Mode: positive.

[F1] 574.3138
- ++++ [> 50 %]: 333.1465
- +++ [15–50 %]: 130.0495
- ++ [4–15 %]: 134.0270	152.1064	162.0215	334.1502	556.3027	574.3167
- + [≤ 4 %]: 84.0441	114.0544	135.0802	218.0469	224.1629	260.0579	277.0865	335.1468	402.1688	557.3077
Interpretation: Neutral losses: H2O to 556.3027. Candidate ion formulas, none certain: C28H49NO9P+ 0.61; C27H48N3O8S+ 0.19. Top candidate: [M+H]+ of C28H48NO9P. Assuming C28H49NO9P+: peaks explained: 556.3027 C28H47NO8P+, 333.1465 C15H26O6P+, 152.1064 C9H14NO+, 130.0495 C5H8NO3+. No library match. Elutes at 511 s.

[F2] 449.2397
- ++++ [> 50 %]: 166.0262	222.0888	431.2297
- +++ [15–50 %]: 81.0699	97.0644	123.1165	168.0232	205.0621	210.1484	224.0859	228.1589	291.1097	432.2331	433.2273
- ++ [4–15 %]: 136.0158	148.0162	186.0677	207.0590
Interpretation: Neutral losses: H2O to 431.2297. Small ions: 81.0699 C6H9+. Candidate ion formulas, none certain: C22H33N4O6+ 0.17. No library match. Elutes at 497 s.

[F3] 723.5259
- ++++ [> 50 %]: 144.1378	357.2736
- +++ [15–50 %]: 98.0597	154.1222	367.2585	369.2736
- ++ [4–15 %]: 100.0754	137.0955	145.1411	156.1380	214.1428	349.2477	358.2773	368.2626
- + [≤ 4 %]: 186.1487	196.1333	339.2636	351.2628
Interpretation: Candidate ion formulas, none certain: C37H76N2O9P+ 0.08. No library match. Elutes at 519 s.

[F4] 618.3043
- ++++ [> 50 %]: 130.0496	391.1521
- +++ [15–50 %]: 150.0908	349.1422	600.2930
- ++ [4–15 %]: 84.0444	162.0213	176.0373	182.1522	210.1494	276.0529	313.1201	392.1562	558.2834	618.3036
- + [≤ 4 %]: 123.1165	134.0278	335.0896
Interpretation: Neutral losses: H2O to 600.2930. Candidate ion formulas, none certain: C28H48N3O10S+ 0.22. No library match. Elutes at 494 s.

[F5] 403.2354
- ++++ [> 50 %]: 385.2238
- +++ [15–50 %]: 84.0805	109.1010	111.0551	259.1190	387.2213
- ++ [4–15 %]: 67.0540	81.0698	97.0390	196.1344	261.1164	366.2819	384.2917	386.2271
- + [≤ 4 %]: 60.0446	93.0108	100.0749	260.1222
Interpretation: Neutral losses: H2O to 385.2238. Small ions: 109.1010 C8H13+, 84.0805 C5H10N+, 81.0698 C6H9+. Candidate ion formulas, none certain: C21H31N4O4+ 0.08. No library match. Elutes at 491 s.

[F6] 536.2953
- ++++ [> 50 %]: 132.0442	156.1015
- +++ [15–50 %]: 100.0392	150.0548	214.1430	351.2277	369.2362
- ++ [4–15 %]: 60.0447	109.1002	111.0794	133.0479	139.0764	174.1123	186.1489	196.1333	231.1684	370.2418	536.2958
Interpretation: Small ions: 100.0392 C4H6NO2+, 60.0447 C2H6NO+. Formula: undetermined. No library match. Elutes at 505 s.

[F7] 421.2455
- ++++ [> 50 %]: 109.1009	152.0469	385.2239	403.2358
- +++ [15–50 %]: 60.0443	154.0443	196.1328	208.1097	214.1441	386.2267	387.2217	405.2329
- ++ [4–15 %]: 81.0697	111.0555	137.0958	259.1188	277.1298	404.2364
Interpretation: Neutral losses: H2O to 403.2358, 2 H2O to 385.2239. Small ions: 111.0555 C5H7N2O+, 81.0697 C6H9+, 60.0443 C2H6NO+. Formula: undetermined. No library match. Elutes at 498 s.

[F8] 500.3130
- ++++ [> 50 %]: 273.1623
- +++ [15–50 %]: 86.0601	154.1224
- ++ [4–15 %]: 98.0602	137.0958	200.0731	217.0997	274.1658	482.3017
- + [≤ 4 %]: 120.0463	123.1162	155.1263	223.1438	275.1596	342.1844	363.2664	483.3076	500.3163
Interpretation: Neutral losses: H2O to 482.3017. Small ions: 86.0601 C4H8NO+. Candidate ion formulas, none certain: C25H46N3O5S+ 0.42. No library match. Elutes at 513 s.

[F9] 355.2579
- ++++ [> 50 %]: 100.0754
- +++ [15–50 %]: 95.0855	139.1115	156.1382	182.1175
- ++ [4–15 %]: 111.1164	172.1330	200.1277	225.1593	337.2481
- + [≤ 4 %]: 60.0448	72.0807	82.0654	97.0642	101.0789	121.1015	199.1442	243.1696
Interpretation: Ion C19H35N2O4+, likely [M+H]+ of C19H34N2O4; structure open. (p = 0.80). Elutes at 496 s.
Peak formulas, by exact mass: 337.2481 = C19H33N2O3+ loss of H2O; 225.1593 = C12H21N2O2+ loss of C7H14O2; 200.1277 = C10H18NO3+ loss of C9H17NO; 182.1175 = C10H16NO2+ loss of C9H19NO2; 172.1330 = C9H18NO2+ loss of C10H17NO2; 156.1382 = C9H18NO+ loss of C10H17NO3; 139.1115 = C9H15O+; 111.1164 = C8H15+; 100.0754 = C5H10NO+; 95.0855 = C7H11+

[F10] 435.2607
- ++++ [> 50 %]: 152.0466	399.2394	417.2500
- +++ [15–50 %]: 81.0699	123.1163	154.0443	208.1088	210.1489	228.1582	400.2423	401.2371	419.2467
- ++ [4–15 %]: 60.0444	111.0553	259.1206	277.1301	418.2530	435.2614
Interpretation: Neutral losses: H2O to 417.2500, 2 H2O to 399.2394. Small ions: 111.0553 C5H7N2O+, 81.0699 C6H9+, 60.0444 C2H6NO+. Candidate ion formulas, none certain: C22H35N4O5+ 0.16. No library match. Elutes at 518 s.

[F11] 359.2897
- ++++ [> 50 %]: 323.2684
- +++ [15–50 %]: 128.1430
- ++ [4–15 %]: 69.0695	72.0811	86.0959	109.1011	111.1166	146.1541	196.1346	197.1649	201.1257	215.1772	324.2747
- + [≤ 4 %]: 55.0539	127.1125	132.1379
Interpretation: Ion C19H39N2O4+, likely [M+H]+ of C19H38N2O4; structure open. (p = 0.79). Elutes at 501 s.
Possible structures for C19H38N2O4 [M+H]+ (probability): CC(C)CC(NC(=O)CC(=O)NC(CC(C)C)C(C)(C)O)C(C)(C)O: 16%; CC(C)(C)C(NC(=O)CC(=O)NC(C(C)(C)C)C(C)(C)O)C(C)(C)O: 10%; not listed: 74%
Peak formulas, by exact mass: 323.2684 = C19H35N2O2+ loss of 2 H2O; 197.1649 = C11H21N2O+ loss of C8H18O3; 196.1346 = C11H18NO2+ loss of C8H21NO2; 146.1541 = C8H20NO+; 128.1430 = C8H18N+; 111.1166 = C8H15+; 109.1011 = C8H13+; 86.0959 = C5H12N+; 72.0811 = C4H10N+; 69.0695 = C5H9+

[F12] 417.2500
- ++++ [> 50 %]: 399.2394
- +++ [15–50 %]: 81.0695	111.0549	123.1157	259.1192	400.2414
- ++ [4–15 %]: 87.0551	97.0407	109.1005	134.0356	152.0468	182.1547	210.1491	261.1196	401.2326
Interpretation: Neutral losses: H2O to 399.2394. Small ions: 97.0407 C4H5N2O+, 87.0551 C3H7N2O+. Candidate ion formulas, none certain: C22H33N4O4+ 0.24. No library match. Elutes at 518 s.

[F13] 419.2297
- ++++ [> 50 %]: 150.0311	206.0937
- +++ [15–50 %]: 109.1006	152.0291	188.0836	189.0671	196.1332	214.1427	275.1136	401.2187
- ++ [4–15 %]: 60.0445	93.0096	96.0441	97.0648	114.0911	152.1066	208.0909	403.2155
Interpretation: Neutral losses: H2O to 401.2187. Small ions: 60.0445 C2H6NO+. Candidate ion formulas, none certain: C21H31N4O5+ 0.09. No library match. Elutes at 504 s.

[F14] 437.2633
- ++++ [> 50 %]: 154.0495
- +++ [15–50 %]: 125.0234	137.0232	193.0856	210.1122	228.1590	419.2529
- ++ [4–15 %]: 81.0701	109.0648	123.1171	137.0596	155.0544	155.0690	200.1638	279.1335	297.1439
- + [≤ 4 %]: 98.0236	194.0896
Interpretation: Tentative composition C23H37N2O6+. (p = 0.66). Elutes at 504 s.
Peak formulas, by exact mass: 419.2529 = C23H35N2O5+ loss of H2O; 297.1439 = C14H21N2O5+ loss of C9H16O; 279.1335 = C14H19N2O4+ loss of C9H18O2; 228.1590 = C12H22NO3+; 210.1122 = C11H16NO3+; 200.1638 = C11H22NO2+; 193.0856 = C11H13O3+; 155.0690 = C8H11O3+; 154.0495 = C7H8NO3+; 137.0596 = C8H9O2+; 137.0232 = C7H5O3+; 125.0234 = C6H5O3+; 123.1171 = C9H15+; 109.0648 = C7H9O+; 81.0701 = C6H9+

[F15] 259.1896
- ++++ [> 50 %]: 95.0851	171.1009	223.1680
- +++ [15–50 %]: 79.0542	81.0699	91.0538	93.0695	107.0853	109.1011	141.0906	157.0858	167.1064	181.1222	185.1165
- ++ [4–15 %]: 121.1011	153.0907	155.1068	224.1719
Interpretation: Ion C14H27O4+, likely [M+H]+ of C14H26O4; structure open. (p = 0.88). Elutes at 491 s.
Peak formulas, by exact mass: 223.1680 = C14H23O2+ loss of 2 H2O; 185.1165 = C10H17O3+ loss of C4H10O; 181.1222 = C11H17O2+ loss of C3H10O2; 171.1009 = C9H15O3+ loss of C5H12O; 157.0858 = C8H13O3+ loss of C6H14O; 155.1068 = C9H15O2+ loss of C5H12O2; 141.0906 = C8H13O2+ loss of C6H14O2; 121.1011 = C9H13+ loss of C5H14O4; 109.1011 = C8H13+ loss of C6H14O4; 107.0853 = C8H11+ loss of C6H16O4; 95.0851 = C7H11+ loss of C7H16O4; 93.0695 = C7H9+ loss of C7H18O4; 91.0538 = C7H7+ loss of C7H20O4; 81.0699 = C6H9+ loss of C8H18O4; 79.0542 = C6H7+ loss of C8H20O4

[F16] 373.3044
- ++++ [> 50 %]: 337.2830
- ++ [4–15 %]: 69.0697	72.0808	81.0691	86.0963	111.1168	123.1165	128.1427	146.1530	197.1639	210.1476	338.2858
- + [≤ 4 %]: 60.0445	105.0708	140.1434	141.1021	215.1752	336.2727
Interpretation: Tentative composition C20H41N2O4+. (p = 0.58). Elutes at 517 s.
Peak formulas, by exact mass: 337.2830 = C20H37N2O2+ loss of 2 H2O; 197.1639 = C11H21N2O+ loss of C9H20O3; 146.1530 = C8H20NO+; 128.1427 = C8H18N+; 123.1165 = C9H15+; 111.1168 = C8H15+; 86.0963 = C5H12N+; 81.0691 = C6H9+; 72.0808 = C4H10N+; 69.0697 = C5H9+

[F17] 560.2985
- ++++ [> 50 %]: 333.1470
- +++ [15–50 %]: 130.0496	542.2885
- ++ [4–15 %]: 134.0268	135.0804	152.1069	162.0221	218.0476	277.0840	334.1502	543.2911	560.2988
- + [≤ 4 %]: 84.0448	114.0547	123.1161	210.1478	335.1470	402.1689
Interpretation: Neutral losses: H2O to 542.2885. Candidate ion formulas, none certain: C27H47NO9P+ 0.72; C26H46N3O8S+ 0.23. Top candidate: [M+H]+ of C27H46NO9P. Assuming C27H47NO9P+: assigned ions: 542.2885 C27H45NO8P+, 333.1470 C15H26O6P+, 152.1069 C9H14NO+, 135.0804 C9H11O+, 130.0496 C5H8NO3+. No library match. Elutes at 489 s.

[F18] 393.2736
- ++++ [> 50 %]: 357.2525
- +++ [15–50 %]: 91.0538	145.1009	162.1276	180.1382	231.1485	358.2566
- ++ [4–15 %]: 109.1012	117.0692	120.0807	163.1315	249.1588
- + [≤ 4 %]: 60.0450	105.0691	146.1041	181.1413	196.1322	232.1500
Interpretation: Tentative composition C22H37N2O4+. (p = 0.79). Elutes at 501 s.
Peak formulas, by exact mass: 357.2525 = C22H33N2O2+ loss of 2 H2O; 249.1588 = C14H21N2O2+ loss of C8H16O2; 231.1485 = C14H19N2O+ loss of C8H18O3; 180.1382 = C11H18NO+; 162.1276 = C11H16N+; 145.1009 = C11H13+; 120.0807 = C8H10N+; 117.0692 = C9H9+; 109.1012 = C8H13+; 91.0538 = C7H7+

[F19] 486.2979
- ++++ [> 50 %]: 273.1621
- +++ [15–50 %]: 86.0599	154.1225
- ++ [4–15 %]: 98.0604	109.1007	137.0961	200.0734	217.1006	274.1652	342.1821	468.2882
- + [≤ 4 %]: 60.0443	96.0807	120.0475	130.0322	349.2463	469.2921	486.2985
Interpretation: Neutral losses: H2O to 468.2882. Candidate ion formulas, none certain: C24H44N3O5S+ 0.52. Top candidate: [M+H]+ of C24H43N3O5S. Assuming C24H44N3O5S+: peaks explained: 468.2882 C24H42N3O4S+, 342.1821 C16H28N3O3S+, 273.1621 C13H25N2O2S+, 200.0734 C9H14NO2S+, 154.1225 C9H16NO+, 137.0961 C9H13O+, 109.1007 C8H13+, 98.0604 C5H8NO+, 86.0599 C4H8NO+. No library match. Elutes at 495 s.

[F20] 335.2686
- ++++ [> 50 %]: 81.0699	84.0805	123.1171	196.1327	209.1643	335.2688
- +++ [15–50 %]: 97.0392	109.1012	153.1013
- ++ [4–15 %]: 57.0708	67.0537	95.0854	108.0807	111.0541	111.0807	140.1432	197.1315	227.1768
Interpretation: Tentatively CC1(C)CC(NC(=O)C23CCC(C)(C(=O)C2)C3(C)C)CC(C)(C)N1 (C20H34N2O2, [M+H]+). (p = 0.66). Elutes at 506 s.
Possible structures for C20H34N2O2 [M+H]+ (probability): CC1(C)CC(NC(=O)C23CCC(C)(C(=O)C2)C3(C)C)CC(C)(C)N1: 66%; not listed: 34%
Peak formulas, by exact mass: 335.2688 = C20H35N2O2+ precursor; 227.1768 = C12H23N2O2+ loss of C8H12; 209.1643 = C12H21N2O+ loss of C8H14O; 196.1327 = C11H18NO2+ loss of C9H17N; 153.1013 = C8H13N2O+ loss of C12H22O; 140.1432 = C9H18N+ loss of C11H17NO2; 123.1171 = C9H15+; 111.0807 = C7H11O+; 111.0541 = C5H7N2O+; 109.1012 = C8H13+; 108.0807 = C7H10N+; 97.0392 = C4H5N2O+; 95.0854 = C7H11+; 84.0805 = C5H10N+; 81.0699 = C6H9+; 67.0537 = C5H7+; 57.0708 = C4H9+

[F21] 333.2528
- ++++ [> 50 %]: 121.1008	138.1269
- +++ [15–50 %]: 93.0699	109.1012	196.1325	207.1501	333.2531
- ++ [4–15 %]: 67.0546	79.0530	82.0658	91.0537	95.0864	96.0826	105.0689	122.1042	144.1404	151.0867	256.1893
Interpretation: Tentative composition C20H33N2O2+. (p = 0.79). Elutes at 499 s.
Peak formulas, by exact mass: 333.2531 = C20H33N2O2+ precursor; 207.1501 = C12H19N2O+ loss of C8H14O; 196.1325 = C11H18NO2+ loss of C9H15N; 151.0867 = C8H11N2O+ loss of C12H22O; 138.1269 = C9H16N+ loss of C11H17NO2; 121.1008 = C9H13+; 109.1012 = C8H13+; 105.0689 = C8H9+; 95.0864 = C7H11+; 93.0699 = C7H9+; 91.0537 = C7H7+; 82.0658 = C5H8N+; 79.0530 = C6H7+; 67.0546 = C5H7+

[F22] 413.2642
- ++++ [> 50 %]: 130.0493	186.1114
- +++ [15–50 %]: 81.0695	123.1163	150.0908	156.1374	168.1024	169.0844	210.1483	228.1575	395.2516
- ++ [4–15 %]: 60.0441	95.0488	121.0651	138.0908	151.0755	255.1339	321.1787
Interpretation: Ion C21H37N2O6+, likely [M+H]+ of C21H36N2O6; structure open. Class: Carboxylic acids and derivatives. (p = 0.75). Elutes at 491 s.
Possible structures for C21H36N2O6 [M+H]+ (probability): Epopromycin A, C=C(C)CC(NC(=O)C(CO)NC(=O)CCCCCC(C)C)C(=O)C1(CO)CO1: 38%; not listed: 62%
Peak formulas, by exact mass: 395.2516 = C21H35N2O5+ loss of H2O; 255.1339 = C12H19N2O4+ loss of C9H18O2; 228.1575 = C12H22NO3+ loss of C9H15NO3; 210.1483 = C12H20NO2+; 186.1114 = C9H16NO3+; 169.0844 = C9H13O3+; 168.1024 = C9H14NO2+; 156.1374 = C9H18NO+; 151.0755 = C9H11O2+; 150.0908 = C9H12NO+; 138.0908 = C8H12NO+; 130.0493 = C5H8NO3+; 123.1163 = C9H15+; 121.0651 = C8H9O+; 95.0488 = C6H7O+; 81.0695 = C6H9+; 60.0441 = C2H6NO+

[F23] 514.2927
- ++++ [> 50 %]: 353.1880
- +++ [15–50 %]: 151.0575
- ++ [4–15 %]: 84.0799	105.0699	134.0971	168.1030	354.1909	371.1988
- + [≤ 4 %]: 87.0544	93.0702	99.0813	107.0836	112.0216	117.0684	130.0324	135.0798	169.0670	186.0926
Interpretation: Small ions: 134.0971 C9H12N+, 105.0699 C8H9+. Formula: undetermined. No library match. Elutes at 508 s.

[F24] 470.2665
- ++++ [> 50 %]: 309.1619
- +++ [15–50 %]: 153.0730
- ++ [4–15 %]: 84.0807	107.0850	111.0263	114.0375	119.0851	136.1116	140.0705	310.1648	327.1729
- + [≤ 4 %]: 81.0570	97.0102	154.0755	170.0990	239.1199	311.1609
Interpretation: Small ions: 84.0807 C5H10N+. Candidate ion formulas, none certain: C23H40N3O5S+ 0.11. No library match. Elutes at 508 s.

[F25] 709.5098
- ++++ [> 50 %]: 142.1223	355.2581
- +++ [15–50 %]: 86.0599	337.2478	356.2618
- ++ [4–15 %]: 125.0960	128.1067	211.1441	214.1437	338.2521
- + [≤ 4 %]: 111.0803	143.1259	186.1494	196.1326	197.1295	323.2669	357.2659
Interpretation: Tentative composition C38H69N4O8+. (p = 0.69). Elutes at 504 s.
Peak formulas, by exact mass: 355.2581 = C19H35N2O4+; 337.2478 = C19H33N2O3+; 214.1437 = C11H20NO3+; 211.1441 = C11H19N2O2+; 142.1223 = C8H16NO+; 128.1067 = C7H14NO+; 125.0960 = C8H13O+; 86.0599 = C4H8NO+

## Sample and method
Sample origin: Streptomyces coelicolor
Mass spectrometer: ESI-qQTOF Impact II
Method: positive mode LC-MS/MS
Strain: M1146-epn/tmc
Medium: A1 medium
Extract: ethyl acetate crude extract
Genotype: heterologous expression of epn/tmc cluster
Project: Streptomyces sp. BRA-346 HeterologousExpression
